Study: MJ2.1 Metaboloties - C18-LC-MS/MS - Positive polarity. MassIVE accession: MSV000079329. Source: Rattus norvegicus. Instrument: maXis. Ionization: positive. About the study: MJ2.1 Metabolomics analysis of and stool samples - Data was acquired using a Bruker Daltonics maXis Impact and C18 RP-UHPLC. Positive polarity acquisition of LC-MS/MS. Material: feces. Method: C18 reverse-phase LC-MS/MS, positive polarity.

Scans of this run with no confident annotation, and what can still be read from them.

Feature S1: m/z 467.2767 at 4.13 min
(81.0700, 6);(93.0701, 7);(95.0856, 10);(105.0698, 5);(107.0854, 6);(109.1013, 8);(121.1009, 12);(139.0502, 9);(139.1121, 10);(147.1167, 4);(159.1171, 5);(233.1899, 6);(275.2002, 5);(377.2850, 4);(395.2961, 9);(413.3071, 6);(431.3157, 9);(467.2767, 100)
Low-mass fragments fit 159.1171 C12H15+, 147.1167 C11H15+, 139.1121 C9H15O+, 139.0502 C6H7N2O2+, 121.1009 C9H13+, 109.1013 C8H13+, 107.0854 C8H11+, 105.0698 C8H9+, 95.0856 C7H11+, 93.0701 C7H9+, 81.0700 C6H9+. Tentative formulas, best first: C29H39O5+ 0.12. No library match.

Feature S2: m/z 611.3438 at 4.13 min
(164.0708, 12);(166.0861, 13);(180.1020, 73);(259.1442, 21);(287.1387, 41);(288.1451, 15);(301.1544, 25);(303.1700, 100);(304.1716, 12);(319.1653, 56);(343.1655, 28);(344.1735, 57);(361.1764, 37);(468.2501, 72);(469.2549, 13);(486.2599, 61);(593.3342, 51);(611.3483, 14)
C33H47N4O7+; most likely C33H46N4O7 as [M+H]+. No structure assigned. Estimated probability 0.88.
Peaks:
164.0708 = C9H10NO2+
166.0861 = C9H12NO2+
180.1020 = C10H14NO2+
259.1442 = C15H19N2O2+
287.1387 = C16H19N2O3+
301.1544 = C17H21N2O3+
303.1700 = C17H23N2O3+
319.1653 = C17H23N2O4+
343.1655 = C19H23N2O4+
344.1735 = C19H24N2O4+•
361.1764 = C19H25N2O5+
468.2501 = C26H34N3O5+
486.2599 = C26H36N3O6+
593.3342 = C33H45N4O6+ loss of H2O
611.3483 = precursor

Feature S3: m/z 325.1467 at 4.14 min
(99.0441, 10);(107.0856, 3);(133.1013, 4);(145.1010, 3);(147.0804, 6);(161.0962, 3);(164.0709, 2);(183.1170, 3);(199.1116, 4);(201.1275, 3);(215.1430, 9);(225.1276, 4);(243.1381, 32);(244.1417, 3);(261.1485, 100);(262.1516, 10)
Low-mass fragments fit 99.0441 C5H7O2+. Tentative formulas, best first: C17H25O4S+ 0.22. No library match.

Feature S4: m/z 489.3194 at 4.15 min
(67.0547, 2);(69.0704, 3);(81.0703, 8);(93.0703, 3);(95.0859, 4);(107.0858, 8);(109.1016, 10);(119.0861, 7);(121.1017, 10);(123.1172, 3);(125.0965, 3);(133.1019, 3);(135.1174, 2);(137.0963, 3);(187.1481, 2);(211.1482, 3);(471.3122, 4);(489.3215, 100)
C27H46NaO6+; most likely C27H46O6 as [M+Na]+. No structure assigned. Estimated probability 0.74.
Peaks:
67.0547 = C5H7+
69.0704 = C5H9+
81.0703 = C6H9+
93.0703 = C7H9+
95.0859 = C7H11+
107.0858 = C8H11+
109.1016 = C8H13+
119.0861 = C9H11+
121.1017 = C9H13+
123.1172 = C9H15+
125.0965 = C8H13O+
133.1019 = C10H13+
135.1174 = C10H15+
137.0963 = C9H13O+
187.1481 = C14H19+
211.1482 = C16H19+
489.3215 = precursor

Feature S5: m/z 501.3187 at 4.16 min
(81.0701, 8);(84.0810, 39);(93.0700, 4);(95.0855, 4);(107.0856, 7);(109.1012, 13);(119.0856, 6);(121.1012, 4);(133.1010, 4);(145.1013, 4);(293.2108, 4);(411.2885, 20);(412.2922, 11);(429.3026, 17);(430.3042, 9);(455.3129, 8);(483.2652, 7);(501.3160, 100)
Losses from the precursor: CH2O2 to 455.3129. Low-mass fragments fit 145.1013 C11H13+, 133.1010 C10H13+, 121.1012 C9H13+, 119.0856 C9H11+, 109.1012 C8H13+, 107.0856 C8H11+, 95.0855 C7H11+, 93.0700 C7H9+, 84.0810 C5H10N+, 81.0701 C6H9+. Often a marker: 84.0810 (lysine or pipecolate immonium); isomers are possible. Formula: undetermined. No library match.

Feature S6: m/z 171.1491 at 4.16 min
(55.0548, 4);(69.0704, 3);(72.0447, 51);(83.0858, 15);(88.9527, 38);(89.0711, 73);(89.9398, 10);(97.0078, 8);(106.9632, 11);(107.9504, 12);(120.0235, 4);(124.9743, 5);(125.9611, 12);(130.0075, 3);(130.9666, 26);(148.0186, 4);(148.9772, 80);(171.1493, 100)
Composition C9H19N2O+; not identified further.

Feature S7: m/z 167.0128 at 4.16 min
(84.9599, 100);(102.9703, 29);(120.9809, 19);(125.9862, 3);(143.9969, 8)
Likely inorganic or metal-containing ion. Estimated probability 0.80.

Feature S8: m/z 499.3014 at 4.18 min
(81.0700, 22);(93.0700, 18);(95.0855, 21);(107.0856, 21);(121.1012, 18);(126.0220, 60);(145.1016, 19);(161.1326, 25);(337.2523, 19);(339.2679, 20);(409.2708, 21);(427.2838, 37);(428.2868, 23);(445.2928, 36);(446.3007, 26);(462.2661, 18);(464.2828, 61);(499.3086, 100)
Low-mass fragments fit 161.1326 C12H17+, 145.1016 C11H13+, 121.1012 C9H13+, 107.0856 C8H11+, 95.0855 C7H11+, 93.0700 C7H9+, 81.0700 C6H9+. Formula: undetermined. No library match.
